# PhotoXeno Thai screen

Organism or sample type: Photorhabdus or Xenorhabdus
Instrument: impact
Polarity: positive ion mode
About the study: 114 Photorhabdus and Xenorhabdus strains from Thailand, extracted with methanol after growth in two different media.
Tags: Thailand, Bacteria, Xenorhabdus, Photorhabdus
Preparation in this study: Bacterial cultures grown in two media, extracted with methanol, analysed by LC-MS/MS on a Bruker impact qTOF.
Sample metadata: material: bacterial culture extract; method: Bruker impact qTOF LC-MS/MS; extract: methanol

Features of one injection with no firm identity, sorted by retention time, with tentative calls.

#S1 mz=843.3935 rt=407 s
strong (>30%): 843.395 [C41H56N8NaO10+ (precursor)]
medium (5-30%): 771.412
weak (<5%): 129.103 [C6H13N2O+] 229.154 244.130 326.206 501.184 538.280 539.147 658.218 [C30H33N7NaO9+ (loss of C11H23NO)] 772.415 773.420 815.399 [C40H56N8NaO9+ (loss of CO)] 816.409
Likely formula C41H56N8O10 ([M+Na]+, ion C41H56N8NaO10+). Another ion of the same compound would help confirm this.

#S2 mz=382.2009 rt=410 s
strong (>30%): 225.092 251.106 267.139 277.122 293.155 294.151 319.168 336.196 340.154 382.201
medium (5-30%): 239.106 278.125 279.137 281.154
Ranked ion formulas (unconfirmed): C23H28NO4+ (score 0.64, explains 95%); C20H32NO4S+ (score 0.18, explains 95%). If C23H28NO4+: main product ions: 340.154 C20H22NO4+, 336.196 C22H26NO2+, 319.168 C22H23O2+, 293.155 C20H21O2+, 281.154 C19H21O2+, 279.137 C19H19O2+, 277.122 C19H17O2+, 267.139 C18H19O2+, 251.106 C17H15O2+, 239.106 C16H15O2+, 225.092 C15H13O2+. Neutral losses: C3H6 to 340.154, CH2O2 to 336.196.

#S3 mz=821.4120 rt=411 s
strong (>30%): 337.224 429.214 821.416 [C41H57N8O10+ (precursor)]
medium (5-30%): 155.081 [C7H11N2O2+] 183.150 [C10H19N2O+] 185.092 [C8H13N2O3+] 213.086 252.135 310.138 365.218 457.208 577.299 793.419 [C40H57N8O9+ (loss of CO)] 794.423
Likely formula C41H56N8O10 ([M+H]+, ion C41H57N8O10+).

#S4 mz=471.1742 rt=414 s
strong (>30%): 412.137 471.174 [C22H28N2NaO8+ (precursor)]
medium (5-30%): 105.033 [C7H5O+] 116.070 [C5H10NO2+] 413.142
weak (<5%): 159.045 194.042 225.093 [C8H17O7+] 229.156 232.131 414.143 429.178 450.200 457.175
Tentatively CC(=O)NC1CC(=O)OC1C(O)C(=O)NC(CC(C)C)C1Cc2cccc(O)c2C(=O)O1 (C22H28N2O8, [M+Na]+). A better scan would help confirm this.
Possible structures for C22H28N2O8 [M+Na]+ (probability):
  CC(=O)NC1CC(=O)OC1C(O)C(=O)NC(CC(C)C)C1Cc2cccc(O)c2C(=O)O1 (0.50)
  something else (0.50)

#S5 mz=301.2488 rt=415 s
strong (>30%): 105.068 [C8H9+ (loss of C8H24N2O3)] 129.102 [C6H13N2O+ (loss of C10H20O2)] 133.062 [C4H9N2O3+ (loss of C12H24)]
medium (5-30%): 111.124 116.033 [C4H6NO3+ (loss of C12H27N)] 120.044 [C7H6NO+ (loss of C9H27NO2)] 130.086 [C6H12NO2+ (loss of C10H21NO)] 130.109 131.048 [C9H7O+ (loss of C7H26N2O2)] 135.115 [C10H15+ (loss of C6H18N2O3)] 153.128 [C10H17O+ (loss of C6H16N2O2)] 158.124 160.020 192.093
Best ion formula, uncertain: C16H33N2O3+. A better scan would help confirm this.
Possible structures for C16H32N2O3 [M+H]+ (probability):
  Lys-C10:0, CCCCCCCCCC(=O)NC(CCCCN)C(=O)O (0.23)
  something else (0.77)

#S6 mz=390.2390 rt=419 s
strong (>30%): 120.080 132.080 [C9H10N+] 188.144 [C13H18N+] 245.164 [C15H21N2O+ (loss of C6H11NO3)] 277.155 288.101
medium (5-30%): 140.069 [C7H10NO2+] 149.024 [C8H5O3+] 225.091 233.164 [C14H21N2O+ (loss of C7H11NO3)] 261.091 273.160 [C16H21N2O2+ (loss of C5H11NO2)] 303.138 330.151
Best ion formula, uncertain: C21H32N3O4+. A better scan would help confirm this.

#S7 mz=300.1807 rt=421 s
strong (>30%): 95.084 [C7H11+] 97.063 [C6H9O+] 98.021 99.007 [C4H3O3+] 103.054 [C8H7+ (loss of C7H19NO5)] 105.070 [C8H9+ (loss of C7H17NO5)] 107.084 [C8H11+ (loss of C7H15NO5)] 111.079 [C7H11O+ (loss of C8H15NO4)] 116.033 [C4H6NO3+ (loss of C11H20O2)] 125.095 [C8H13O+ (loss of C7H13NO4)] 133.059 140.143 [C9H18N+ (loss of C6H8O5)] 149.132 [C11H17+ (loss of C4H9NO5)] 186.148 [C10H20NO2+ (loss of C5H6O3)]
Best ion formula, uncertain: C15H26NO5+. A better scan would help confirm this.

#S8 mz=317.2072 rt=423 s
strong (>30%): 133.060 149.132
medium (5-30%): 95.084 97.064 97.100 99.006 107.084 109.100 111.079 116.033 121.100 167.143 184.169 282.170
Ranked ion formulas (unconfirmed): C15H29N2O5+ (score 0.58, explains 94%). If right, neutral C15H28N2O5, [M+H]+. If C15H29N2O5+: main product ions: 282.170 C15H24NO4+, 184.169 C11H22NO+, 167.143 C11H19O+, 149.132 C11H17+, 133.060 C4H9N2O3+, 121.100 C9H13+, 116.033 C4H6NO3+, 111.079 C7H11O+, 109.100 C8H13+, 107.084 C8H11+, 99.006 C4H3O3+, 97.100 C7H13+, 97.064 C6H9O+, 95.084 C7H11+.

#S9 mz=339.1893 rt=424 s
strong (>30%): 155.042 [C4H8N2NaO3+ (loss of C11H20O2)] 322.163 [C15H25NNaO5+ (loss of NH3)] 339.189 [C15H28N2NaO5+ (precursor)]
medium (5-30%): 127.017 138.015 [C4H5NNaO3+] 145.028 [C9H5O2+ (loss of C6H23N2NaO3)] 156.044 169.029 187.039 225.146 250.178 323.166
weak (<5%): 133.060 189.018
Best ion formula, uncertain: C15H28N2NaO5+. A better scan would help confirm this.
Possible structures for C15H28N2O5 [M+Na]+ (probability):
  3-hydroxyundecanoyl asparagine, CCCCCCCCC(O)CC(=O)NC(CC(N)=O)C(=O)O (in silico) (0.07)
  4-amino-2-(decoxycarbonylamino)-4-oxobutanoic acid, CCCCCCCCCCOC(=O)NC(CC(N)=O)C(=O)O (0.06)
  something else (0.87)

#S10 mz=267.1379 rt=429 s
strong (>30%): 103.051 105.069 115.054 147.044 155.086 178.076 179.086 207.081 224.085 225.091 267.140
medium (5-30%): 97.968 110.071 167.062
Ranked ion formulas (unconfirmed): C15H23O2S+ (score 0.11, explains 65%). Neutral losses: C3H6 to 225.091.

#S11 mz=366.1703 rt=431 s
strong (>30%): 237.091 [C16H13O2+ (loss of C6H11NO2)] 307.133 [C20H19O3+ (loss of C2H5NO)] 366.170 [C22H24NO4+ (precursor)]
medium (5-30%): 187.038 [C11H7O3+ (loss of C11H17NO)] 191.085 [C15H11+ (loss of C7H13NO4)] 209.096 [C15H13O+ (loss of C7H11NO3)] 221.095 [C16H13O+ (loss of C6H11NO3)] 225.090 [C15H13O2+ (loss of C7H11NO2)] 242.082 [C14H12NO3+ (loss of C8H12O)] 265.086 [C17H13O3+ (loss of C5H11NO)] 279.138 [C19H19O2+ (loss of C3H5NO2)] 308.136 320.164 [C21H22NO2+ (loss of CH2O2)] 348.158 [C22H22NO3+ (loss of H2O)]
Best ion formula, uncertain: C22H24NO4+.

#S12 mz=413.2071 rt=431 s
strong (>30%): 128.070 [C6H10NO2+] 286.144 [C17H20NO3+ (loss of C6H9NO2)]
medium (5-30%): 181.065 [C13H9O+] 196.097 [C10H14NO3+] 209.060 [C14H9O2+] 227.071 [C14H11O3+ (loss of C9H18N2O2)] 246.112 [C14H16NO3+ (loss of C9H13NO2)] 261.136 [C18H17N2+ (loss of C5H12O5)] 268.097 [C16H14NO3+ (loss of C7H15NO2)] 283.120 [C20H15N2+ (loss of C3H14O5)] 285.135 [C20H17N2+ (loss of C3H12O5)] 287.147 350.175 [C22H24NO3+ (loss of CH5NO2)] 352.190 [C22H26NO3+ (loss of CH3NO2)]
Best ion formula, uncertain: C23H29N2O5+.

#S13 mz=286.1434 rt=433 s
strong (>30%): 103.053 [C8H7+ (loss of C9H13NO3)] 105.068 [C8H9+ (loss of C9H11NO3)] 117.069 [C9H9+ (loss of C8H11NO3)] 131.000 187.031 193.097 209.059 [C14H9O2+ (loss of C3H11NO)] 221.091
medium (5-30%): 128.066 129.070 [C10H9+ (loss of C7H11NO3)] 165.070 [C13H9+ (loss of C4H11NO3)] 181.067 192.090 205.096
Likely formula C17H19NO3 ([M+H]+, ion C17H20NO3+).

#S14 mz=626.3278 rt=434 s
strong (>30%): 116.070 [C5H10NO2+] 183.149 [C10H19N2O+] 211.145 273.135 301.130 326.209 398.181 [C20H24N5O4+]
medium (5-30%): 188.044 [C9H6N3O2+] 212.147 229.154 [C11H21N2O3+] 274.135 327.212 427.251 511.268
Likely formula C31H43N7O7 ([M+H]+, ion C31H44N7O7+).

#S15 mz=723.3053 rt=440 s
strong (>30%): 408.165 449.192 548.261 723.307 [C33H47N4O14+ (precursor)]
medium (5-30%): 148.060 [C5H10NO4+] 215.107 [C14H15O2+] 232.134 [C14H18NO2+] 233.117 [C14H17O3+] 250.143 [C14H20NO3+] 390.155 431.181 450.196 530.250 549.262
Best ion formula, uncertain: C33H47N4O14+.

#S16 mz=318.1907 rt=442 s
strong (>30%): 116.033 [C4H6NO3+] 134.045 [C4H8NO4+ (loss of C11H20O2)]
medium (5-30%): 95.084 [C7H11+] 97.064 [C6H9O+] 97.099 [C7H13+] 105.069 [C8H9+] 107.084 [C8H11+] 111.080 [C7H11O+] 121.100 [C9H13+ (loss of C6H15NO6)] 135.048 149.131 [C11H17+ (loss of C4H11NO6)] 186.013
weak (<5%): 109.099 [C8H13+] 125.132 [C9H17+ (loss of C6H11NO6)]
Likely formula C15H27NO6 ([M+H]+, ion C15H28NO6+).
Possible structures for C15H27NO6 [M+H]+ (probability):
  3-hydroxyundecanoyl aspartic acid, CCCCCCCCC(O)CC(=O)NC(CC(=O)O)C(=O)O (in silico) (0.19)
  something else (0.81)

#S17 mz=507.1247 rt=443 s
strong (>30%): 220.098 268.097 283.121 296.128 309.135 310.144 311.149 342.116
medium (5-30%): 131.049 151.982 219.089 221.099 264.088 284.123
Reads as metal adduct ion.

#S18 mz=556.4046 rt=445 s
strong (>30%): 185.166 [C10H21N2O+] 213.160 [C11H21N2O2+] 312.229 [C16H30N3O3+]
medium (5-30%): 136.075 [C8H10NO+] 186.168 214.164 229.153 [C11H21N2O3+] 245.186 313.231 326.243 [C17H32N3O3+] 344.254 [C17H34N3O4+] 425.314 556.404 [C28H54N5O6+ (precursor)]
weak (<5%): 397.317
Best ion formula, uncertain: C28H54N5O6+.
Possible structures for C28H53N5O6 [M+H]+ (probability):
  CCCC(N)C(=O)NC(C(=O)NC(C(=O)NC(CC(C)C)C(=O)NC(C(=O)O)C(C)CC)C(C)C)C(C)CC (in silico) (0.08)
  CCC(C)C(NC(=O)C(CC(C)C)NC(=O)C(NC(=O)C(N)C(C)C)C(C)C)C(=O)NC(CC(C)C)C(=O)O (0.04)
  something else (0.88)

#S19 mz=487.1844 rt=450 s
strong (>30%): 146.059 [C9H8NO+] 424.154 [C27H22NO4+ (loss of CH5NO2)] 428.112 [C25H18NO6+ (loss of C3H9N)] 439.165 [C27H23N2O4+ (loss of CH4O2)] 441.181 [C27H25N2O4+ (loss of CH2O2)] 442.185 470.159 [C28H24NO6+ (loss of NH3)]
medium (5-30%): 173.072 [C10H9N2O+] 174.079 384.122 [C24H18NO4+ (loss of C4H9NO2)] 386.102 [C23H16NO5+ (loss of C5H11NO)] 410.103 [C25H16NO5+ (loss of C3H11NO)] 471.164 487.185 [C28H27N2O6+ (precursor)]
Likely formula C28H26N2O6 ([M+H]+, ion C28H27N2O6+).

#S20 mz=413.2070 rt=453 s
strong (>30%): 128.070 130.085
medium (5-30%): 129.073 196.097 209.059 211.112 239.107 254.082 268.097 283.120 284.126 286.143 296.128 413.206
Ranked ion formulas (unconfirmed): C20H33N2O5S+ (score 0.12, explains 97%); C23H29N2O5+ (score 0.08, explains 96%).

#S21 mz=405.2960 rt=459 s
strong (>30%): 262.253 [C18H32N+ (loss of C2H9NO6)] 280.264 [C18H34NO+ (loss of C2H7NO5)] 308.258 [C19H34NO2+ (loss of CH7NO4)] 326.269 [C19H36NO3+ (loss of CH5NO3)] 387.285 [C20H39N2O5+ (loss of H2O)]
medium (5-30%): 95.084 [C7H11+] 104.032 [C3H6NO3+] 109.101 [C8H13+] 263.256 279.231 [C18H31O2+ (loss of C2H10N2O4)] 281.268 309.261 327.273 388.290
Likely formula C20H40N2O6 ([M+H]+, ion C20H41N2O6+).

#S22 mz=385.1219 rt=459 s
strong (>30%): 385.122 [C20H21N2O4S+ (precursor)]
medium (5-30%): 131.086 [C10H11+] 147.026 [C9H7S+] 220.043 [C11H10NO2S+ (loss of C9H11NO2)] 228.048 [C13H10NOS+ (loss of C7H11NO3)] 243.199 250.086 296.109 [C18H18NOS+ (loss of C2H3NO3)] 324.106 [C19H18NO2S+ (loss of CH3NO2)] 341.133 [C19H21N2O2S+ (loss of CO2)] 368.095 [C20H18NO4S+ (loss of NH3)]
weak (<5%): 95.085 [C7H11+] 229.049 342.132
Best ion formula, uncertain: C20H21N2O4S+.

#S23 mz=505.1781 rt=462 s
strong (>30%): 205.043 [C10H9N2OS+] 251.049 488.153 [C28H26NO5S+ (loss of NH3)]
medium (5-30%): 146.059 [C9H8NO+] 174.079 178.032 [C9H8NOS+] 204.065 [C11H10NO3+] 206.047 207.058 [C10H11N2OS+] 216.011 [C11H6NO2S+] 243.048 [C14H11O2S+] 252.052 489.157 505.177 [C28H29N2O5S+ (precursor)]
Likely formula C28H28N2O5S ([M+H]+, ion C28H29N2O5S+).

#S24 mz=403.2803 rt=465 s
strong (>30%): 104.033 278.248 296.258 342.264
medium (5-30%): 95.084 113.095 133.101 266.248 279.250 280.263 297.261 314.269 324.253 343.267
Ranked ion formulas (unconfirmed): C20H39N2O6+ (score 0.10, explains 96%). Fragments with one fitting formula: 104.033 C3H6NO3+.

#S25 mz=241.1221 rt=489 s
strong (>30%): 105.069 [C8H9+ (loss of C8H8O2)] 107.048 [C7H7O+ (loss of C9H10O)] 135.044 [C8H7O2+ (loss of C8H10)] 165.070 [C13H9+ (loss of C3H8O2)] 211.076 [C14H11O2+ (loss of C2H6)] 212.083
medium (5-30%): 103.053 [C8H7+ (loss of C8H10O2)] 152.062 163.076 [C10H11O2+ (loss of C6H6)] 167.086 [C13H11+ (loss of C3H6O2)] 183.081 [C13H11O+ (loss of C3H6O)] 197.060 [C13H9O2+ (loss of C3H8)] 213.090 [C14H13O2+ (loss of C2H4)] 225.091 [C15H13O2+ (loss of CH4)]
Best ion formula, uncertain: C16H17O2+. May be an in-source fragment.

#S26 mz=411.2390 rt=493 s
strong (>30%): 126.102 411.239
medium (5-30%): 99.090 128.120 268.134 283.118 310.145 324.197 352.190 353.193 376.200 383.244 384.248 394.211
Ranked ion formulas (unconfirmed): C23H31N4O3+ (score 0.21, explains 95%). Neutral losses: NH3 to 394.211, CO to 383.244. Fragments with one fitting formula: 99.090 C5H11N2+.

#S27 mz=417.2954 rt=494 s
strong (>30%): 109.100 [C8H13+] 292.263 [C19H34NO+ (loss of C2H7NO5)] 310.275 [C19H36NO2+ (loss of C2H5NO4)] 338.269 [C20H36NO3+ (loss of CH5NO3)] 356.279 [C20H38NO4+ (loss of CH3NO2)]
medium (5-30%): 95.084 [C7H11+] 104.033 [C3H6NO3+] 133.101 [C10H13+] 149.023 [C8H5O3+] 293.265 294.281 [C19H36NO+ (loss of C2H5NO5)] 311.277 357.285 417.295 [C21H41N2O6+ (precursor)]
Likely formula C21H40N2O6 ([M+H]+, ion C21H41N2O6+).

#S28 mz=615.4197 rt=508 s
strong (>30%): 135.091 [C8H11N2+] 199.181 [C11H23N2O+] 227.175 [C12H23N2O2+] 248.176 [C14H22N3O+] 276.171 340.259 389.254 [C21H33N4O3+] 502.338
medium (5-30%): 228.178 277.175 344.233 [C20H30N3O2+] 474.346 503.340 615.423 [C33H55N6O5+ (precursor)]
[M+H]+ of C33H54N6O5; probably GameXPeptide F, CC(C)CC1NC(=O)C(Cc2ccc(N)cc2)NC(=O)C(CC(C)C)NC(=O)C(CC(C)C)NC(=O)C(CC(C)C)NC1=O or a near isomer.
Possible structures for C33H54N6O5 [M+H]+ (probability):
  GameXPeptide F, CC(C)CC1NC(=O)C(Cc2ccc(N)cc2)NC(=O)C(CC(C)C)NC(=O)C(CC(C)C)NC(=O)C(CC(C)C)NC1=O (0.73)
  something else (0.27)

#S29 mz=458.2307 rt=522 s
strong (>30%): 317.210 [C20H29O3+ (loss of C2H8NO4P)]
medium (5-30%): 117.069 [C9H9+] 129.071 [C10H9+] 131.086 [C10H11+] 143.084 [C11H11+] 155.086 [C12H11+] 157.100 [C12H13+] 286.217 [C19H28NO+ (loss of C3H9O6P)] 318.214 397.178 [C20H30O6P+ (loss of C2H7NO)] 458.235
weak (<5%): 130.072 136.062 243.176
Best ion formula, uncertain: C22H37NO7P+.
Possible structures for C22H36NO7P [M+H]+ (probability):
  NCCOP(=O)(O)OCC(O)COC(=O)CCCCCCCC=CCc1ccccc1 (in silico) (0.14)
  something else (0.86)
